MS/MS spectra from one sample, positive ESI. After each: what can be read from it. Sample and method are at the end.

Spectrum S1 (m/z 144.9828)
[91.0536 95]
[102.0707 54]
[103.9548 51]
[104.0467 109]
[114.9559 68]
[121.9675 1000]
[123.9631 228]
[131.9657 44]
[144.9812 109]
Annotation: Ion formula probably C5H2N2NaS+. This scan alone may not settle the call. Much of the strong signal is not assigned to this ion. tR 9.0 min.

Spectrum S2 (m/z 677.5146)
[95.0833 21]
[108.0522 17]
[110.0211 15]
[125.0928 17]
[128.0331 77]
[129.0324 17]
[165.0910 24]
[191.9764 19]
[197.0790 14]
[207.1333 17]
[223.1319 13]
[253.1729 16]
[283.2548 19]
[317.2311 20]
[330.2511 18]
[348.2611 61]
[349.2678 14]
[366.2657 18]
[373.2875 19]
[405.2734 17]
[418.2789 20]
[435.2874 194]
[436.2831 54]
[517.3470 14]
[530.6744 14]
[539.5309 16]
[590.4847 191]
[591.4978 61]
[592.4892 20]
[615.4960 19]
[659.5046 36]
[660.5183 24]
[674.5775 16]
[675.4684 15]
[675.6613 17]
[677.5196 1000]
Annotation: Mass differences fit H2O to 659.5046. By mass alone: 128.0331 C5H6NO3+. tR 9.0 min.

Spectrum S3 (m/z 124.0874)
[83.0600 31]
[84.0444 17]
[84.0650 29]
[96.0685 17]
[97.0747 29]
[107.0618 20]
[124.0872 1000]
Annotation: Ion formula probably C6H10N3+. This scan alone may not settle the call. Estimated probability 0.89. tR 9.9 min.
Assigned peaks: 124.0872 precursor; 97.0747 C5H9N2+ (HCN lost); 83.0600 C4H7N2+ (C2H3N lost)

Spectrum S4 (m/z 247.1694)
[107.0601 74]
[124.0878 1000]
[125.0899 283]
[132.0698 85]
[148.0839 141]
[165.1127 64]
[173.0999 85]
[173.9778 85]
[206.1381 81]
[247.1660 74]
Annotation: Ion formula probably C16H23O2+. This scan alone may not settle the call. Estimated probability 0.90. tR 10.0 min.

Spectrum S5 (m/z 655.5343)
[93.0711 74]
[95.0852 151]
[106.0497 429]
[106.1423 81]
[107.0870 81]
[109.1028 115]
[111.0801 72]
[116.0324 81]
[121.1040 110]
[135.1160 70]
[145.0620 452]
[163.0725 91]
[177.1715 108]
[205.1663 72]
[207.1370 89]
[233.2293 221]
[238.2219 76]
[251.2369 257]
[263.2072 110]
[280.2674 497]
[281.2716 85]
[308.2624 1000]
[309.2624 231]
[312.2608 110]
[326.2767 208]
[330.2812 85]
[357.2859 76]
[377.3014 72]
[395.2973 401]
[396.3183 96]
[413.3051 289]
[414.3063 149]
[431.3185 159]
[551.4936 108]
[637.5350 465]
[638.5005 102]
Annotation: Ion formula probably C42H71O5+. This scan alone may not settle the call. Much of the strong signal is not assigned to this ion. tR 9.1 min.

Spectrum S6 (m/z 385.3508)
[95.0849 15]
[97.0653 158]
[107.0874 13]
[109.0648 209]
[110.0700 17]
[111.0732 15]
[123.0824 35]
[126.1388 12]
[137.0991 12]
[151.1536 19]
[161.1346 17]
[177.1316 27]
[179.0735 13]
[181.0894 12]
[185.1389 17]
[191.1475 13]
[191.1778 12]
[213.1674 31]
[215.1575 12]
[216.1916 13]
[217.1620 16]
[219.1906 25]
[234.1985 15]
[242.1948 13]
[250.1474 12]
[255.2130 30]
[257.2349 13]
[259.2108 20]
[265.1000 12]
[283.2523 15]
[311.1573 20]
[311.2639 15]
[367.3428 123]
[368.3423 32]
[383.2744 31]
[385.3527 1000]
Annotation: By mass alone: 97.0653 C6H9O+, 95.0849 C7H11+. tR 9.1 min.

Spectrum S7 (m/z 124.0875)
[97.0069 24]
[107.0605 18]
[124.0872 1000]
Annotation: Composition C6H10N3+; not identified further. This scan alone may not settle the call. tR 9.5 min.

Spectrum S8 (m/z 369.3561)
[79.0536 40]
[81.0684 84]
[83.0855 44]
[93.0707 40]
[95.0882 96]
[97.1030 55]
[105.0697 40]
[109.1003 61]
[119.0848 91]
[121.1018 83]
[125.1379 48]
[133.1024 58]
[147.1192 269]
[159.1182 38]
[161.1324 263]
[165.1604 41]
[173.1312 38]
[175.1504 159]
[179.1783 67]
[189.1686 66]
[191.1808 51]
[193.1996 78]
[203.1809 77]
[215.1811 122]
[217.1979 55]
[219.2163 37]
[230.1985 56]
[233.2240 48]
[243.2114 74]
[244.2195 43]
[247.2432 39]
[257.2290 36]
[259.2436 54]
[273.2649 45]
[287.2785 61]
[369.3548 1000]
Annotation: By mass alone: 161.1324 C12H17+, 119.0848 C9H11+, 109.1003 C8H13+, 105.0697 C8H9+, 83.0855 C6H11+, 79.0536 C6H7+. tR 9.3 min.

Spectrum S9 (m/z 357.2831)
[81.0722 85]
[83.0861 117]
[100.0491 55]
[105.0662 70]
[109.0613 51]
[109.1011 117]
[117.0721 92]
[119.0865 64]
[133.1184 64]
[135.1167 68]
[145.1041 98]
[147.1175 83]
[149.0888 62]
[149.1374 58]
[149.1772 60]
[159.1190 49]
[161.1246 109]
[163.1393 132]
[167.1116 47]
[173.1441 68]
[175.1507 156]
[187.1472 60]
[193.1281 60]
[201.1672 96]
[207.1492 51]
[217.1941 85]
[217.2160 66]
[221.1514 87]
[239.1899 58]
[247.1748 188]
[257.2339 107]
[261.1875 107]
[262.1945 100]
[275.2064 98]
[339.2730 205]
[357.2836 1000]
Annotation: Ion formula probably C18H37N4O3+. This spectrum alone may not be enough to confirm it. tR 9.9 min.

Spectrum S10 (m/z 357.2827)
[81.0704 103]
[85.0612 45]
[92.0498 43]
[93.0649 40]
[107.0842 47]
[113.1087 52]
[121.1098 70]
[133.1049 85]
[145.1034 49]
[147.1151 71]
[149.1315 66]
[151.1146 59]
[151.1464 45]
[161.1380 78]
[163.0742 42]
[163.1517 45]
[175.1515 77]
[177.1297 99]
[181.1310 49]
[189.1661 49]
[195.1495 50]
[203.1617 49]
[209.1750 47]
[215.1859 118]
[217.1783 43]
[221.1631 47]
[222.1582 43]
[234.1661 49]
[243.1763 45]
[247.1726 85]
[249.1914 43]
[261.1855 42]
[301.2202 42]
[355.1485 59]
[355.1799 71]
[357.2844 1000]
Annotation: Mass differences fit C4H8 to 301.2202. By mass alone: 161.1380 C6H17N4O+, 149.1315 C11H17+, 92.0498 C6H6N+, 81.0704 C6H9+. tR 9.4 min.

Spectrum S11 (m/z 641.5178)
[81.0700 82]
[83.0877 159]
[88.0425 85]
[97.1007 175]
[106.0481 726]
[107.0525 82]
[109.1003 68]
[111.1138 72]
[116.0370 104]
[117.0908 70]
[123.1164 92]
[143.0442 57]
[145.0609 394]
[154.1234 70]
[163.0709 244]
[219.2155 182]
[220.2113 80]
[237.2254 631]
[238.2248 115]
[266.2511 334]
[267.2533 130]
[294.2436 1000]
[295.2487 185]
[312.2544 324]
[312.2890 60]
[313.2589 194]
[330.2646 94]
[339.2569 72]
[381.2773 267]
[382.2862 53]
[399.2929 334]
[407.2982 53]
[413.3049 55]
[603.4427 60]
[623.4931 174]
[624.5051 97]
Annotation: By mass alone: 123.1164 C9H15+, 109.1003 C8H13+, 106.0481 C3H8NO3+, 97.1007 C7H13+, 81.0700 C6H9+. tR 8.8 min.

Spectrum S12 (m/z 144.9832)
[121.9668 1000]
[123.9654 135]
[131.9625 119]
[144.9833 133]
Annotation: Likely inorganic or metal-containing ion. This scan alone may not settle the call. Estimated probability 0.51. tR 10.0 min.

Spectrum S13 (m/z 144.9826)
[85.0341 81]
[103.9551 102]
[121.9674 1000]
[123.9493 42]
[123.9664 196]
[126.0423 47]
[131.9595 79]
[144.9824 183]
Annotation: Ion formula probably C5H2N2NaS+. This scan alone may not settle the call. Much of the strong signal is not assigned to this ion. tR 9.6 min.

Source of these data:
Sample origin: Homo sapiens
Acquired on: maXis
Study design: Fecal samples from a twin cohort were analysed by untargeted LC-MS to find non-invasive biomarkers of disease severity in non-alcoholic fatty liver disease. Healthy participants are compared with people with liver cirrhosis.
Run details: clinical group: healthy; extract: methanol-water (1:1); method: reverse phase C18, ESI positive, maXis II; material: feces
Title: twin study
MassIVE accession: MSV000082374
